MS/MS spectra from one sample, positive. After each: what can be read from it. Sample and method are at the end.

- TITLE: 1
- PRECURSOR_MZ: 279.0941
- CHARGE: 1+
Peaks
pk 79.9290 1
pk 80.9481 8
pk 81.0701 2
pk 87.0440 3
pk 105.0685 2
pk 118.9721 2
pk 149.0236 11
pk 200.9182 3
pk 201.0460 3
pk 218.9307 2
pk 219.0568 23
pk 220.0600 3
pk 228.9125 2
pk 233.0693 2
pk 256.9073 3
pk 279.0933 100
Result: Ion formula probably C18H16OP+. A better scan would help confirm this. Retention time: 0.6 min.

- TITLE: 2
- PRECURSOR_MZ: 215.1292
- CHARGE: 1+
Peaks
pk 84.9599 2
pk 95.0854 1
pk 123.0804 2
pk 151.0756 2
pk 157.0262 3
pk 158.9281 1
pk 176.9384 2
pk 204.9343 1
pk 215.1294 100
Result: Ion formula probably C11H19O4+. A better scan would help confirm this. Retention time: 0.6 min.

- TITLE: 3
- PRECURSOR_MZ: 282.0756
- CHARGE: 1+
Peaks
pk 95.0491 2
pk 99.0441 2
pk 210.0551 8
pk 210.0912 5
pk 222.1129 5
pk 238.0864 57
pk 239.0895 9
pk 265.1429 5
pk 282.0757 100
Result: Ion C16H12NO4+, likely [M+H]+ of C16H11NO4; structure open. Retention time: 0.6 min.
Peak assignments: 282.0757 C16H12NO4+ precursor; 238.0864 C15H12NO2+; 210.0912 C14H12NO+; 210.0551 C13H8NO2+; 95.0491 C6H7O+

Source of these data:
Species: Homo sapiens
MS platform: Q Exactive
Extract: ethanol-water (9:1)
Method: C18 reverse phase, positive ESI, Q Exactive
Run type: standard
Tags: SEED, untargeted metabolomics, fecal
